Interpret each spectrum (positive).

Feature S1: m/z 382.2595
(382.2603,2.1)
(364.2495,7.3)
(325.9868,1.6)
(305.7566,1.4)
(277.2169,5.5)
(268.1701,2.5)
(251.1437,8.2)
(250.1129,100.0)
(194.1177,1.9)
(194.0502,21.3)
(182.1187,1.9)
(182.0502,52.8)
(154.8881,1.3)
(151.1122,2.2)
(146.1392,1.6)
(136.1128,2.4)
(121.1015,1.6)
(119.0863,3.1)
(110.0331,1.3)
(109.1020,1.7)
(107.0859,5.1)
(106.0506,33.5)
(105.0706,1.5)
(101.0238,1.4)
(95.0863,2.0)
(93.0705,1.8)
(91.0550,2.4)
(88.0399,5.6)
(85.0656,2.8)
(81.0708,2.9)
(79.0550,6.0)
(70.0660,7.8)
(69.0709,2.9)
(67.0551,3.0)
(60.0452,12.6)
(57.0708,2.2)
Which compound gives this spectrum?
The ion is C21H36NO5+. A better scan would help confirm this. Much of the strong signal is not assigned to this ion. RT = 12.5 min

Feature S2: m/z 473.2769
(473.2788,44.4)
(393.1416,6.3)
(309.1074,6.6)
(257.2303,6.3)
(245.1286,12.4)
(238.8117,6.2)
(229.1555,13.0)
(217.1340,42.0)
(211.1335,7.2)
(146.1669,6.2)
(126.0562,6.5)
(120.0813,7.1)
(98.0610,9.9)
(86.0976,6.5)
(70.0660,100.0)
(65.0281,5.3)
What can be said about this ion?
Ion C25H37N4O5+, likely [M+H]+ of C25H36N4O5; structure open. Class: Polypeptides. RT = 12.5 min.
Ranked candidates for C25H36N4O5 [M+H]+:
CCC(C)C(NC(=O)C1CCCN1C(=O)C(Cc1ccccc1)NC(=O)C1CCCN1)C(=O)O (in silico) 0.16
CC(C)CC(NC(=O)C1CCCN1C(=O)C(Cc1ccccc1)NC(=O)C1CCCN1)C(=O)O (in silico) 0.05
something else 0.79
Assigned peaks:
473.2788: C25H37N4O5+ (precursor)
245.1286: C14H17N2O2+
229.1555: C11H21N2O3+
217.1340: C13H17N2O+
211.1335: C12H19O3+
126.0562: C6H8NO2+
120.0813: C8H10N+
98.0610: C5H8NO+
86.0976: C5H12N+
70.0660: C4H8N+

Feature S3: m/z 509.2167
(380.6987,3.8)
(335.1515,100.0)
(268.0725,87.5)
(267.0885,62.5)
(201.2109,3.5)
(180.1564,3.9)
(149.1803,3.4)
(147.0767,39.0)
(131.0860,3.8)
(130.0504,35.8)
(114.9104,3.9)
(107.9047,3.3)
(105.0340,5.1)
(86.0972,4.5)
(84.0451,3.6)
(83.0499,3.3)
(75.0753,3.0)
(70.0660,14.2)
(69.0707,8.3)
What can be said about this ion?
Ion formula probably C25H29N6O6+. RT = 12.6 min.
Ranked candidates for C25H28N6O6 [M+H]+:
CCC(C)C(NC(=O)c1cccc2nc3c(C(N)=O)cccc3nc12)C(=O)NC(CCC(N)=O)C(=O)O (in silico) 0.20
something else 0.80
Assigned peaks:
335.1515: C19H19N4O2+ (C6H10N2O4 lost)
268.0725: C14H10N3O3+
267.0885: C14H11N4O2+
147.0767: C5H11N2O3+
130.0504: C5H8NO3+
105.0340: C7H5O+
86.0972: C5H12N+
70.0660: C4H8N+
69.0707: C5H9+

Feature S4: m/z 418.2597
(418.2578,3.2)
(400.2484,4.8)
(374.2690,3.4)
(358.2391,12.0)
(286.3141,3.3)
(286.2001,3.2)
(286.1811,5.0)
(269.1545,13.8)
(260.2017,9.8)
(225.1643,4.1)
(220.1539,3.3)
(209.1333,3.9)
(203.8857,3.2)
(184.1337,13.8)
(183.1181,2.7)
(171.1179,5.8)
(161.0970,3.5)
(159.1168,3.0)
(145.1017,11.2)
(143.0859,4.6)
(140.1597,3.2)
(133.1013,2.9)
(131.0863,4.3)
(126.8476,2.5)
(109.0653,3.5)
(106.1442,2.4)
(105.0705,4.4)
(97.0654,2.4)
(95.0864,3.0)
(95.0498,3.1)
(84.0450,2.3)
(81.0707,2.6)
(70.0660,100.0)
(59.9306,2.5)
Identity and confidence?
Ion C24H36NO5+, likely [M+H]+ of C24H35NO5; structure open. RT = 12.6 min.
Assigned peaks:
418.2578: C24H36NO5+ (precursor)
358.2391: C22H32NO3+ (C2H4O2 lost)
286.1811: C18H24NO2+ (C6H12O3 lost)
269.1545: C18H21O2+ (C6H15NO3 lost)
260.2017: C17H26NO+ (C7H10O4 lost)
225.1643: C17H21+ (C7H15NO5 lost)
184.1337: C10H18NO2+
171.1179: C13H15+
145.1017: C11H13+
143.0859: C11H11+
131.0863: C10H11+
105.0705: C8H9+
70.0660: C4H8N+

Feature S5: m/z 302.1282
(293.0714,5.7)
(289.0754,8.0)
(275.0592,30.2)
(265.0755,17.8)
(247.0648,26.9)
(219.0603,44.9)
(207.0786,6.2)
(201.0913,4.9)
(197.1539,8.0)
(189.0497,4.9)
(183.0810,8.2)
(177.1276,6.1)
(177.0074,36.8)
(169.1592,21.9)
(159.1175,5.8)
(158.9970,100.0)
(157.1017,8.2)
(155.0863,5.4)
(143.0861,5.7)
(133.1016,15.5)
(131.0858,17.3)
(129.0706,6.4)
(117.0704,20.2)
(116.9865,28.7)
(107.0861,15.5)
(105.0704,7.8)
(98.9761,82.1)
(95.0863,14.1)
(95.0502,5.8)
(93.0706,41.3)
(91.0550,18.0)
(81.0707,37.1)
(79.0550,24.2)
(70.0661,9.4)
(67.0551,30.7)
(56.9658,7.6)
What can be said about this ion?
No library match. No formula scored well. Low-mass fragments fit 169.1592 C11H21O+, 159.1175 C12H15+, 157.1017 C12H13+, 155.0863 C12H11+, 143.0861 C11H11+, 133.1016 C10H13+, 131.0858 C10H11+, 129.0706 C10H9+, 117.0704 C9H9+, 107.0861 C8H11+, 105.0704 C8H9+, 95.0863 C7H11+, 93.0706 C7H9+, 91.0550 C7H7+, 81.0707 C6H9+. Often a marker: 91.0550 (benzyl or tropylium); isomers are possible. RT = 12.6 min

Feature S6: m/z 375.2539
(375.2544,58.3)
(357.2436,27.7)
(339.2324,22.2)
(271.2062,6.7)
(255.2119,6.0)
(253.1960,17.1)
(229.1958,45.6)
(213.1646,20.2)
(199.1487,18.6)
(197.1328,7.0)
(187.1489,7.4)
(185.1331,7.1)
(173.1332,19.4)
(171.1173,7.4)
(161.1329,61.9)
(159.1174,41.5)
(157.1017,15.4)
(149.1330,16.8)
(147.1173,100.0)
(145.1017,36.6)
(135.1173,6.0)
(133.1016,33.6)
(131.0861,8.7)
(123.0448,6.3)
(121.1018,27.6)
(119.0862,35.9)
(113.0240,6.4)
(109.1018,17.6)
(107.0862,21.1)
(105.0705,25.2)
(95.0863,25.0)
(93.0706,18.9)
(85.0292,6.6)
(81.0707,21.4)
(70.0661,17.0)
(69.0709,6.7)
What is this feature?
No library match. No formula scored well. Losses from the precursor: H2O to 357.2436, 2 H2O to 339.2324, C6H10O4 to 229.1958. Low-mass fragments fit 173.1332 C13H17+, 171.1173 C13H15+, 161.1329 C12H17+, 159.1174 C12H15+, 157.1017 C12H13+, 149.1330 C11H17+, 147.1173 C11H15+, 145.1017 C11H13+, 135.1173 C10H15+, 133.1016 C10H13+, 131.0861 C10H11+, 123.0448 C7H7O2+, 121.1018 C9H13+, 119.0862 C9H11+, 113.0240 C5H5O3+, 109.1018 C8H13+, 107.0862 C8H11+, 105.0705 C8H9+, 95.0863 C7H11+, 93.0706 C7H9+, 85.0292 C4H5O2+. RT = 12.6 min

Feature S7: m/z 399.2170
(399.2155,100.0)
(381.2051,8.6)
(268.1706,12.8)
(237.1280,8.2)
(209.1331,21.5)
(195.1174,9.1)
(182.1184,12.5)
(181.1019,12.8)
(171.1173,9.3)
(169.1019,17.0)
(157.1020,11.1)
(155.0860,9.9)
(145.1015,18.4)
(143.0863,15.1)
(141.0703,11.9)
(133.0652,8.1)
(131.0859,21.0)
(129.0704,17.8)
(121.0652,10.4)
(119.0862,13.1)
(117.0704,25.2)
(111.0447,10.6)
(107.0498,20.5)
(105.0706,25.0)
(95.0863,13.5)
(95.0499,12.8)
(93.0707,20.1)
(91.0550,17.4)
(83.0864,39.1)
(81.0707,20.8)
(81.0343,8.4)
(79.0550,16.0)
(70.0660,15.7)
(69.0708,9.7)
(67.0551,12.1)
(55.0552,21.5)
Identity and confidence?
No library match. No formula scored well. Low-mass fragments fit 171.1173 C13H15+, 169.1019 C13H13+, 157.1020 C12H13+, 155.0860 C12H11+, 145.1015 C11H13+, 143.0863 C11H11+, 141.0703 C11H9+, 131.0859 C10H11+, 129.0704 C10H9+, 121.0652 C8H9O+, 119.0862 C9H11+, 117.0704 C9H9+, 111.0447 C6H7O2+, 107.0498 C7H7O+, 105.0706 C8H9+, 95.0863 C7H11+, 95.0499 C6H7O+, 93.0707 C7H9+, 91.0550 C7H7+, 81.0707 C6H9+, 79.0550 C6H7+. Often a marker: 91.0550 (benzyl or tropylium); isomers are possible. RT = 12.6 min

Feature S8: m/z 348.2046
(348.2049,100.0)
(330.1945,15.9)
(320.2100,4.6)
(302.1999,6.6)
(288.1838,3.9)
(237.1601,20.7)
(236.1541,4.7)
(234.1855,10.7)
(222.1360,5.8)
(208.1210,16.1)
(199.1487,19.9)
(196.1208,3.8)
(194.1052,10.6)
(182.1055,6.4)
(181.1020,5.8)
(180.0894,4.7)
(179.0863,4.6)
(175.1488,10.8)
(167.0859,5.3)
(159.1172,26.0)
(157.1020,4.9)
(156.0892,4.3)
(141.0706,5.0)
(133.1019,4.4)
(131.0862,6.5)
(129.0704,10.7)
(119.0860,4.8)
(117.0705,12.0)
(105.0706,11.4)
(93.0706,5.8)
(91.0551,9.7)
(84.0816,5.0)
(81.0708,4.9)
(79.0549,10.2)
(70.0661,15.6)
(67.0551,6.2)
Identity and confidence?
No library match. No formula scored well. Losses from the precursor: H2O to 330.1945, CO to 320.2100, CH2O2 to 302.1999, C2H4O2 to 288.1838. Low-mass fragments fit 159.1172 C12H15+, 157.1020 C12H13+, 141.0706 C11H9+, 133.1019 C10H13+, 131.0862 C10H11+, 129.0704 C10H9+, 119.0860 C9H11+, 117.0705 C9H9+, 105.0706 C8H9+, 93.0706 C7H9+, 84.0816 C5H10N+, 79.0549 C6H7+. Often a marker: 84.0816 (lysine or pipecolate immonium); isomers are possible. RT = 12.6 min

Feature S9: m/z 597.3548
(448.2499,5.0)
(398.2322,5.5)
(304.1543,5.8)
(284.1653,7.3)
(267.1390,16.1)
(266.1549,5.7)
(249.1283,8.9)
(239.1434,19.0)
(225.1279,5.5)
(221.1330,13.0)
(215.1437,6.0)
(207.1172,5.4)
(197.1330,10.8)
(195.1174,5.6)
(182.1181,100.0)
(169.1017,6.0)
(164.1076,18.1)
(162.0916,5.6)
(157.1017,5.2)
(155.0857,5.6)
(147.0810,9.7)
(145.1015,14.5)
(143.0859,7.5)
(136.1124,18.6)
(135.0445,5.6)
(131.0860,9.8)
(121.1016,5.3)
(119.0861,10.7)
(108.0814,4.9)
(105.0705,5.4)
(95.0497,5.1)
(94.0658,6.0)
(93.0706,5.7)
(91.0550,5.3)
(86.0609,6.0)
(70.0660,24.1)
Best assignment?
Ion formula probably C34H49N2O7+. RT = 12.7 min.
Assigned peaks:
448.2499: C28H34NO4+ (C6H15NO3 lost)
284.1653: C18H22NO2+
267.1390: C18H19O2+
266.1549: C18H20NO+
249.1283: C18H17O+
239.1434: C17H19O+
225.1279: C16H17O+
221.1330: C17H17+
215.1437: C15H19O+
207.1172: C16H15+
197.1330: C15H17+
195.1174: C15H15+
182.1181: C10H16NO2+
169.1017: C13H13+
164.1076: C10H14NO+
162.0916: C10H12NO+
157.1017: C12H13+
155.0857: C12H11+
147.0810: C10H11O+
145.1015: C11H13+
143.0859: C11H11+
136.1124: C9H14N+
135.0445: C8H7O2+
131.0860: C10H11+
121.1016: C9H13+
119.0861: C9H11+
108.0814: C7H10N+
105.0705: C8H9+
95.0497: C6H7O+
94.0658: C6H8N+
93.0706: C7H9+
91.0550: C7H7+
86.0609: C4H8NO+
70.0660: C4H8N+

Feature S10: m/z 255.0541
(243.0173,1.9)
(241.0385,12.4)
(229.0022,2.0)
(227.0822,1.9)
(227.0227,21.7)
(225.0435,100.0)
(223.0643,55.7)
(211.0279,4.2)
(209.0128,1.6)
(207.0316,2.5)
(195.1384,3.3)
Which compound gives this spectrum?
Likely siloxane background ion. RT = 12.7 min

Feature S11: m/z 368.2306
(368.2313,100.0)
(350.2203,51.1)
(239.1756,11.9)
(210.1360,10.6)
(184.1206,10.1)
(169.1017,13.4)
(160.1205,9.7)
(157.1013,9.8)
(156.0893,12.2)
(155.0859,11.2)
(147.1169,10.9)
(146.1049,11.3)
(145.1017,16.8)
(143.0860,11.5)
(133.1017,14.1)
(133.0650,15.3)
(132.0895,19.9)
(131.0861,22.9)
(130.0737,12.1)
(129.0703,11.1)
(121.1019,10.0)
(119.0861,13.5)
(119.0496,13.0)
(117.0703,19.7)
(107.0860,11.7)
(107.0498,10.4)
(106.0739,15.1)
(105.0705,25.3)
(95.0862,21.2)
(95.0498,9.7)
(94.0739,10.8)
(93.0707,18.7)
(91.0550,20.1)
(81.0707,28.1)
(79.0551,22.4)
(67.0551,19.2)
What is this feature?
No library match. No formula scored well. Losses from the precursor: H2O to 350.2203. Low-mass fragments fit 169.1017 C13H13+, 157.1013 C12H13+, 155.0859 C12H11+, 145.1017 C11H13+, 143.0860 C11H11+, 133.1017 C10H13+, 133.0650 C9H9O+, 131.0861 C10H11+, 129.0703 C10H9+, 121.1019 C9H13+, 119.0861 C9H11+, 117.0703 C9H9+, 107.0860 C8H11+, 107.0498 C7H7O+, 105.0705 C8H9+, 95.0862 C7H11+, 95.0498 C6H7O+, 93.0707 C7H9+, 91.0550 C7H7+. Often a marker: 91.0550 (benzyl or tropylium); isomers are possible. RT = 12.7 min

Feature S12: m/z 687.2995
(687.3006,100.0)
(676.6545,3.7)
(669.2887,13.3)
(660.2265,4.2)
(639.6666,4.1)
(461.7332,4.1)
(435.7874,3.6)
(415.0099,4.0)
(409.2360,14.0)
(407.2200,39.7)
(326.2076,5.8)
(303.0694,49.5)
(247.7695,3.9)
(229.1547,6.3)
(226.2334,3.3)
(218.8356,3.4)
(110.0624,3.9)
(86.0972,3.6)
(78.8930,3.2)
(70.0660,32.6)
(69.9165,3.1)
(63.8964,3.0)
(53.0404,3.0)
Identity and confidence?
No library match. No formula scored well. Losses from the precursor: H2O to 669.2887. Low-mass fragments fit 86.0972 C5H12N+. RT = 12.7 min

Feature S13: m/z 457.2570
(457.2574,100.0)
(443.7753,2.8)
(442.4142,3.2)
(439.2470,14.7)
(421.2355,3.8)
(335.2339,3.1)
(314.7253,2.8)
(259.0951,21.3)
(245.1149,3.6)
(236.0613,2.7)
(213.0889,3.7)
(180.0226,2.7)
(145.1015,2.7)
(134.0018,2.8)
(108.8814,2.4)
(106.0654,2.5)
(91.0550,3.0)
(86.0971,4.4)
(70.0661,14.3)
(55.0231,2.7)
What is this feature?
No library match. No formula scored well. Losses from the precursor: H2O to 439.2470, 2 H2O to 421.2355. Low-mass fragments fit 145.1015 C11H13+, 106.0654 C7H8N+, 91.0550 C7H7+, 86.0971 C5H12N+. Often a marker: 86.0971 (leucine or isoleucine immonium); isomers are possible. RT = 12.7 min

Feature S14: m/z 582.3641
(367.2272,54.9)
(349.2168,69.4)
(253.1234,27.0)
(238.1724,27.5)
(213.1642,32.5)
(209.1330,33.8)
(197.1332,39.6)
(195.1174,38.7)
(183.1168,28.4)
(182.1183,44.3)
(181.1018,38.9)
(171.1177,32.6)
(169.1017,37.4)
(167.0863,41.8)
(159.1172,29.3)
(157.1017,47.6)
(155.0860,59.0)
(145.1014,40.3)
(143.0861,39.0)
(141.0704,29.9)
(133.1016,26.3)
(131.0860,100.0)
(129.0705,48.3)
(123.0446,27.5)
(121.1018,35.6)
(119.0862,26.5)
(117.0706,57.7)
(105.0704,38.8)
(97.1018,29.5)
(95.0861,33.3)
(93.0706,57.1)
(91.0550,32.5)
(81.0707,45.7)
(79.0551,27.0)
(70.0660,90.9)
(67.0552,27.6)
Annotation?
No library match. No formula scored well. Low-mass fragments fit 171.1177 C13H15+, 169.1017 C13H13+, 167.0863 C13H11+, 159.1172 C12H15+, 157.1017 C12H13+, 155.0860 C12H11+, 145.1014 C11H13+, 143.0861 C11H11+, 141.0704 C11H9+, 133.1016 C10H13+, 131.0860 C10H11+, 129.0705 C10H9+, 123.0446 C7H7O2+, 121.1018 C9H13+, 119.0862 C9H11+, 117.0706 C9H9+, 105.0704 C8H9+, 97.1018 C7H13+, 95.0861 C7H11+, 93.0706 C7H9+, 91.0550 C7H7+. Often a marker: 91.0550 (benzyl or tropylium); isomers are possible. RT = 12.8 min

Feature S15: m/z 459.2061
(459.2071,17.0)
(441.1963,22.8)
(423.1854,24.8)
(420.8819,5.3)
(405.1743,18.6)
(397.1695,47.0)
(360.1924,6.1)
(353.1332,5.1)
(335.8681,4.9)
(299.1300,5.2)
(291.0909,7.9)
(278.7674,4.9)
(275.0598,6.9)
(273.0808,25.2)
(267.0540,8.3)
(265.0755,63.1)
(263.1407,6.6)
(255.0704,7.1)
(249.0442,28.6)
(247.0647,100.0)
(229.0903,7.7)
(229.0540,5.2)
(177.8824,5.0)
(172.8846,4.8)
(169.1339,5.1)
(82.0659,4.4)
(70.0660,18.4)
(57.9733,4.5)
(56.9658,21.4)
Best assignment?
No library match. No formula scored well. Losses from the precursor: H2O to 441.1963, 2 H2O to 423.1854, 3 H2O to 405.1743. Low-mass fragments fit 169.1339 C9H17N2O+. RT = 12.8 min

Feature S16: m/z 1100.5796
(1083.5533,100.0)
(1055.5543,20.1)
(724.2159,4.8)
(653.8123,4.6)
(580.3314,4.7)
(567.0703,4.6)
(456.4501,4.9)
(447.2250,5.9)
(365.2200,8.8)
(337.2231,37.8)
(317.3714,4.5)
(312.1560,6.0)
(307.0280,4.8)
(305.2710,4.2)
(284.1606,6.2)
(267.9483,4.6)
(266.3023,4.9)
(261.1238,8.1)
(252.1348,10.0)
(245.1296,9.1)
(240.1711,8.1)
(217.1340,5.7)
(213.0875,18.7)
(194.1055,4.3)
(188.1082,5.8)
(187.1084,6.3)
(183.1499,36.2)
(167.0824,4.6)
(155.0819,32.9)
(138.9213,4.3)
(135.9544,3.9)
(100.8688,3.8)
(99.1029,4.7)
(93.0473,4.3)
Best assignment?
Tentatively CCC(C)C(NC(=O)C1CCCN1C(=O)CNC(=O)C1CCCN1C(=O)C(Cc1ccccc1)NC(=O)C1CCCN1C(=O)C(Cc1ccc(O)cc1)NC(=O)C(N)C(C)C)C(=O)N1CCCC1C(=O)NC(CC(N)=O)C(=O)O or a related isomer (C55H77N11O13, [M+H]+). A better scan would help confirm this. RT = 12.8 min.
Ranked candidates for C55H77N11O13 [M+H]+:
CCC(C)C(NC(=O)C1CCCN1C(=O)CNC(=O)C1CCCN1C(=O)C(Cc1ccccc1)NC(=O)C1CCCN1C(=O)C(Cc1ccc(O)cc1)NC(=O)C(N)C(C)C)C(=O)N1CCCC1C(=O)NC(CC(N)=O)C(=O)O 0.28
something else 0.72
Assigned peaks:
1083.5533: C55H75N10O13+ (NH3 lost)
724.2159: C38H34N3O12+
456.4501: C23H54N9+
337.2231: C16H33O7+
312.1560: C14H22N3O5+
307.0280: C6H7N6O9+
305.2710: C18H33N4+
261.1238: C14H17N2O3+
252.1348: C12H18N3O3+
245.1296: C14H17N2O2+
240.1711: C12H22N3O2+
217.1340: C13H17N2O+
213.0875: C9H13N2O4+
188.1082: C12H14NO+
187.1084: C8H15N2O3+
183.1499: C10H19N2O+
167.0824: C8H11N2O2+
155.0819: C7H11N2O2+

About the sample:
Source: Bacillus amyloliquefaciens
Mass spectrometer: Q Exactive
Preparation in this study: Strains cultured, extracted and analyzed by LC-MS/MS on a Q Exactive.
Strain: GZYCT-4
Study: Tiny Earth JGI strains Batch 1
Repository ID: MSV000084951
